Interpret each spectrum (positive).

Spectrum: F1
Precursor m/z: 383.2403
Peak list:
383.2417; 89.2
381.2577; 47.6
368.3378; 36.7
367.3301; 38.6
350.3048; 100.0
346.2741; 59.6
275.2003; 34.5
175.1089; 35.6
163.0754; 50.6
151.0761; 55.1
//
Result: No confident formula. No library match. Eluted at 317 s.

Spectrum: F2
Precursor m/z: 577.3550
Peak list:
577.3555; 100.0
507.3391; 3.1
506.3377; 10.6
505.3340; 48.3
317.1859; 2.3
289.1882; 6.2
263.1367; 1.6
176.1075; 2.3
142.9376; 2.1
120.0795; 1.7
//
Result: Tentative composition C40H46N2Na+. This ion alone may not settle the call. Eluted at 318 s.

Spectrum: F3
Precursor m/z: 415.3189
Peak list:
398.3134; 38.4
397.3095; 100.0 [C27H41O2+ (H2O lost)]
241.1915; 28.8
213.1632; 46.9 [C16H21+]
171.1168; 41.6 [C13H15+]
159.1162; 29.0 [C12H15+]
145.0988; 46.6
133.1014; 29.3 [C10H13+]
121.1006; 29.0 [C9H13+]
119.0850; 35.9 [C9H11+]
//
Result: [M+H-2H2O]+ of C27H46O5; probably trihydroxycholestanoic acid, CC(CCCC(C)C1CCC2C3C(O)CC4CC(O)CCC4(C)C3CC(O)C12C)C(=O)O or a near isomer. Eluted at 320 s.
Chance of each structure for C27H46O5 [M+H-2H2O]+: trihydroxycholestanoic acid, CC(CCCC(C)C1CCC2C3C(O)CC4CC(O)CCC4(C)C3CC(O)C12C)C(=O)O 0.21; CC(CCCC(C)C1CC(O)C2C3C(O)CC4CC(O)CCC4(C)C3CCC12C)C(=O)O 0.06; CCC1C(O)C2C(CC(O)C3(C)C(C(C)CC(C)C(=O)O)CCC23)C2(C)CCC(O)CC12 0.04; something else 0.69

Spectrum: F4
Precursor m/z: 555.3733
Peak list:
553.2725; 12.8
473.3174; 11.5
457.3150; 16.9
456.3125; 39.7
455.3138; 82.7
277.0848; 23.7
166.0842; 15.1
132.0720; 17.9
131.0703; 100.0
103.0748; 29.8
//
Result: Tentative composition C40H47N2+. This ion alone may not settle the call. Some main peaks are unassigned, so the spectrum may be mixed. Eluted at 321 s.

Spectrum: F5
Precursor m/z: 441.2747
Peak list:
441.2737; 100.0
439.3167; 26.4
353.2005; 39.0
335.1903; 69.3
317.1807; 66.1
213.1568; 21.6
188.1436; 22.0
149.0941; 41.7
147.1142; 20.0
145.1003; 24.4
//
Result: No confident formula. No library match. Eluted at 322 s.

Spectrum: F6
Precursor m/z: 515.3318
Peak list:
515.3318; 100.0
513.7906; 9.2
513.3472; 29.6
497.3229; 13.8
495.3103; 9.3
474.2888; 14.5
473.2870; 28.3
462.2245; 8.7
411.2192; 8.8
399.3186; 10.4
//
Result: Tentative composition C26H47N2O8+. This scan alone may not settle the call. Eluted at 322 s.

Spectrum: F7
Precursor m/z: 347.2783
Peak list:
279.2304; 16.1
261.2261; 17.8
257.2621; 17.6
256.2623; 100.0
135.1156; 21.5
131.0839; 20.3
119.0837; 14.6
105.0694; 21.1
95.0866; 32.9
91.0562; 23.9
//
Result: Composition C19H39O5+; not identified further. This scan alone may not settle the call. Eluted at 323 s.

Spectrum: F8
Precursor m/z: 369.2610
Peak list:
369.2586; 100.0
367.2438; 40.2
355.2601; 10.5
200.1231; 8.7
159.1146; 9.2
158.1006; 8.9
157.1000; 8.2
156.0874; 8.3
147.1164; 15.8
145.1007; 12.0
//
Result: Low-mass fragments fit 147.1164 C11H15+. No confident formula. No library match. Eluted at 324 s.

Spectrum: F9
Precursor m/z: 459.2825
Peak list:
459.2820; 100.0 [C24H40N2NaO5+ precursor]
353.1967; 9.6
335.1891; 14.0
253.1933; 11.3
189.1256; 10.4 [C11H18NaO+]
187.1515; 8.3
175.1476; 10.1 [C13H19+]
157.0998; 12.5
149.0958; 23.0 [C10H13O+]
135.1132; 12.5
//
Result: Tentative composition C24H40N2NaO5+. This ion alone may not settle the call. Eluted at 325 s.

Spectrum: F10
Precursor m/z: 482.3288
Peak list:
429.2994; 31.6
428.2972; 100.0 [C27H42NOS+ (3 H2O lost)]
337.2513; 71.6 [C24H33O+]
335.1872; 70.8
319.2415; 37.1 [C24H31+]
317.1779; 30.6 [C16H29O4S+]
227.1783; 39.6 [C17H23+]
213.1620; 41.5 [C16H21+]
209.1318; 36.4 [C16H17+]
162.1119; 32.3 [C7H16NO3+]
//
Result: Likely formula C27H47NO4S ([M+H]+, ion C27H48NO4S+). This scan alone may not settle the call. Eluted at 328 s.
Chance of each structure for C27H47NO4S [M+H]+: CSCCNC(=O)CCC(C)C1CCC2C3C(O)CC4CC(O)CCC4(C)C3CC(O)C12C 0.47; CSCCNC(=O)CCC(C)C1CCC2C3C(O)C(O)C4CC(O)CCC4(C)C3CCC12C 0.08; something else 0.45

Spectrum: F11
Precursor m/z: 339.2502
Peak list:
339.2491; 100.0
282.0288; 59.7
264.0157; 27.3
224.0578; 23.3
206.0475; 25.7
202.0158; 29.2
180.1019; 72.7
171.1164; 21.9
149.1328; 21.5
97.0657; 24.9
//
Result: Low-mass fragments fit 97.0657 C6H9O+. No confident formula. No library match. Eluted at 328 s.

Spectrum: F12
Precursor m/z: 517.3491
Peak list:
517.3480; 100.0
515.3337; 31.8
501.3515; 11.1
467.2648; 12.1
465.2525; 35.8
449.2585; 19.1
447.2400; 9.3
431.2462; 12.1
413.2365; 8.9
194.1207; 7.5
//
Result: No confident formula. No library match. Eluted at 330 s.

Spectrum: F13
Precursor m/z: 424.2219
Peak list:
333.1927; 23.9
277.1519; 23.6
268.1320; 14.4 [C17H18NO2+]
232.1507; 13.8
231.1485; 100.0 [C14H19N2O+]
222.1259; 20.1 [C16H16N+]
186.1273; 43.5 [C13H16N+]
148.0764; 33.0 [C9H10NO+]
130.0638; 17.6 [C9H8N+]
120.0809; 59.8 [C8H10N+]
//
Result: Likely formula C24H29N3O4 ([M+H]+, ion C24H30N3O4+). Class: Carboxylic acids and derivatives. This scan alone may not settle the call. Eluted at 331 s.

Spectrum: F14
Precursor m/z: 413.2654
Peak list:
413.2655; 100.0 [C24H38NaO4+ precursor]
411.2523; 9.9
357.2763; 12.9
201.1618; 7.1
161.1326; 7.5 [C12H17+]
147.1155; 8.2
143.0871; 7.4
135.1159; 10.7 [C10H15+]
133.1015; 10.2 [C10H13+]
105.0707; 6.8 [C8H9+]
//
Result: Tentative composition C24H38NaO4+. Class: Steroids and steroid derivatives. Eluted at 333 s.
Chance of each structure for C24H38O4 [M+Na]+: Apocholic acid, CC(CCC(=O)O)C1CCC2=C3CCC4CC(O)CCC4(C)C3CC(O)C21C 0.14; 3beta,6beta-Dihydroxychol-4-en-24-oic Acid, CC(CCC(=O)O)C1CCC2C3CC(O)C4=CC(O)CCC4(C)C3CCC12C 0.08; something else 0.78

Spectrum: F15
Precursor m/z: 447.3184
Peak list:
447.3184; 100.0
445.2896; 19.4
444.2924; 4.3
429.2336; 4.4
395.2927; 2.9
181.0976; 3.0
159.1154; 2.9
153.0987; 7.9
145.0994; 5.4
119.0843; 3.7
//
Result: No confident formula. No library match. Eluted at 334 s.

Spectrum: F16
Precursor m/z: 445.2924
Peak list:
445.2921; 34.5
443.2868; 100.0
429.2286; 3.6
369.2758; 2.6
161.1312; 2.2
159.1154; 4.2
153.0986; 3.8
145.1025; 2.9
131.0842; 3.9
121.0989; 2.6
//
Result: Composition C25H42NaO5+; not identified further. Some main peaks are unassigned, so the spectrum may be mixed. Eluted at 336 s.

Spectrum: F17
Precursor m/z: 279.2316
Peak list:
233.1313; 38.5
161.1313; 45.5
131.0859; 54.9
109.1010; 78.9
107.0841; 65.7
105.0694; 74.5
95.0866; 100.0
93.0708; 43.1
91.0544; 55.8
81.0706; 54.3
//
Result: Composition C18H31O2+; not identified further. Eluted at 337 s.

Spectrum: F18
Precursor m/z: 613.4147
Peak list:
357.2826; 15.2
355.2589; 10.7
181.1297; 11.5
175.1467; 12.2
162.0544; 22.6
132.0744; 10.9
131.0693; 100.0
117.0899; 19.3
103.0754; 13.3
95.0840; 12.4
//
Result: No confident formula. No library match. Eluted at 341 s.

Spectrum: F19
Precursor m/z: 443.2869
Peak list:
443.2869; 100.0
441.2819; 3.1
429.2334; 3.8
425.2739; 3.2 [C24H38N2NaO3+ (H2O lost)]
235.1042; 6.0 [C10H16N2NaO3+]
195.1164; 3.4 [C15H15+]
173.1312; 3.9
157.1014; 3.1 [C12H13+]
153.0985; 9.2 [C6H14N2NaO+]
149.0935; 3.2 [C8H14NaO+]
//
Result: Tentative composition C24H40N2NaO4+. This scan alone may not settle the call. Eluted at 342 s.

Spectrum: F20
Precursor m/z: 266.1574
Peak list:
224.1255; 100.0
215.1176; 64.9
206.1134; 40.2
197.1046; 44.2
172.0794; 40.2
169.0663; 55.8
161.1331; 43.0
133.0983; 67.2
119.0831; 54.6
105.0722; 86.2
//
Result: Low-mass fragments fit 161.1331 C12H17+. No confident formula. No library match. Eluted at 342 s.

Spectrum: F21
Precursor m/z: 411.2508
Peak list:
411.2501; 100.0 [C24H36NaO4+ precursor]
378.3354; 1.3
325.2534; 0.6 [C23H33O+ (CH3NaO3 lost)]
215.1754; 0.6
213.1582; 0.6
171.1157; 0.5
159.1144; 0.9
145.0988; 0.6
133.1010; 0.6 [C10H13+]
119.0839; 0.5
//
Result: Likely formula C24H36O4 ([M+Na]+, ion C24H36NaO4+). Eluted at 346 s.
Chance of each structure for C24H36O4 [M+Na]+: Bolandiol dipropionate, CCC(=O)OC1C=C2CCC3C(CCC4(C)C(OC(=O)CC)CCC34)C2CC1 0.40; something else 0.60

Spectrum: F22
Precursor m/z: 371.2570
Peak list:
353.1972; 39.4
325.2491; 63.6
307.2412; 30.7 [C23H31+ (CH2O2 + H2O lost)]
213.1617; 32.0
199.1470; 56.7 [C15H19+]
183.1157; 31.1 [C14H15+]
159.1158; 34.4 [C12H15+]
147.1161; 100.0 [C11H15+]
145.1011; 97.0 [C11H13+]
107.0846; 31.2 [C8H11+]
//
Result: Composition C24H35O3+; not identified further. This scan alone may not settle the call. Eluted at 347 s.
Chance of each structure: 3,12-Diketocholanic acid, CC(CCC(=O)O)C1CCC2C3CCC4CC(=O)CCC4(C)C3CC(=O)C12C as [M+H-H2O]+ 0.30; 3-alpha-7-beta-12-keto, CC(CCC(=O)O)C1CCC2C3C(O)CC4CC(O)CCC4(C)C3CC(=O)C12C as [M+H-2H2O]+ 0.06; something else 0.64

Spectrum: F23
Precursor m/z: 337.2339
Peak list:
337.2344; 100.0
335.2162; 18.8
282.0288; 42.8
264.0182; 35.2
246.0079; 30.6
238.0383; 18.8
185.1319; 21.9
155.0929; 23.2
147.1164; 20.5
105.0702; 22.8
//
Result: Tentative composition C18H34NaO4+. This ion alone may not settle the call. Some main peaks are unassigned, so the spectrum may be mixed. Eluted at 350 s.

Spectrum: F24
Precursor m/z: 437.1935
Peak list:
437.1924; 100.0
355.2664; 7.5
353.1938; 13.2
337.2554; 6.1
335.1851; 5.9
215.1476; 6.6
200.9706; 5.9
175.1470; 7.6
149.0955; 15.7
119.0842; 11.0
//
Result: Tentative composition C24H30NaO6+. This scan alone may not settle the call. Eluted at 352 s.

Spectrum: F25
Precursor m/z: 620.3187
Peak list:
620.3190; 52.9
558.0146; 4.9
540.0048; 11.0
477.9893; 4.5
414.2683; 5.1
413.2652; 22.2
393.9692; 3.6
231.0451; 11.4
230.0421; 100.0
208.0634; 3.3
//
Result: Candidate ion formulas, none certain: C29H51NO11P+ (score 0.16, explains 59%). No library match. Eluted at 353 s.

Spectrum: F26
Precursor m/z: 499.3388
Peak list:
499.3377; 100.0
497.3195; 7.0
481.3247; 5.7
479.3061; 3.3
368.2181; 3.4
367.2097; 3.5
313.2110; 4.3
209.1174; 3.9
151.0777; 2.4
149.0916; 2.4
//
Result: Tentative composition C29H48NaO5+. This scan alone may not settle the call. Eluted at 355 s.

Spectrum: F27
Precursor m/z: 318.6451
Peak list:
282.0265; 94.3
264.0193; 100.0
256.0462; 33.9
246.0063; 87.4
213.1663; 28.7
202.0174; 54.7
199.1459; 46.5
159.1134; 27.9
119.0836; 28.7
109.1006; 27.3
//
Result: No confident formula. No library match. Eluted at 355 s.

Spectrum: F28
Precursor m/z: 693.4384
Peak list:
693.4389; 100.0 [C33H66NaO13+ precursor]
624.4400; 0.6
623.4217; 1.1
622.4202; 6.0
621.4178; 16.3
447.2858; 0.8
437.1962; 0.8 [C17H34NaO11+]
367.2439; 0.6
//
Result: Tentative composition C33H66NaO13+. This ion alone may not settle the call. Eluted at 356 s.

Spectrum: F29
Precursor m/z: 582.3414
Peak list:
355.2604; 25.2 [C24H35O2+]
208.0583; 24.0
193.0695; 22.8
192.0639; 75.1 [C10H10NO3+]
190.0489; 23.7 [C10H8NO3+]
175.1415; 11.4
174.0539; 84.5 [C10H8NO2+]
162.0548; 36.2 [C9H8NO2+]
146.0592; 100.0 [C9H8NO+]
95.0878; 12.0
//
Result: Tentative composition C34H48NO7+. This scan alone may not settle the call. Eluted at 357 s.

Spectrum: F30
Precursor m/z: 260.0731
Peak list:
247.0136; 9.6
246.0504; 11.0
245.0486; 100.0
230.0275; 9.5 [C12H8NO2S+ (C2H6 lost)]
216.0469; 20.8 [C12H10NOS+ (C2H4O lost)]
203.0396; 31.5
175.0439; 17.3
165.0592; 9.9
143.0823; 11.3
130.0667; 16.2
//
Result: Likely formula C14H13NO2S ([M+H]+, ion C14H14NO2S+). This scan alone may not settle the call. Eluted at 358 s.

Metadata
Organism or sample type: Mus musculus
Mass spectrometer: maXis
Material: feces
Time: day after treatment: d15
Treatment: drinking water only (control)
Method: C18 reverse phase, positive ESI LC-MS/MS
Treatment stage: Post-treatment
Accession: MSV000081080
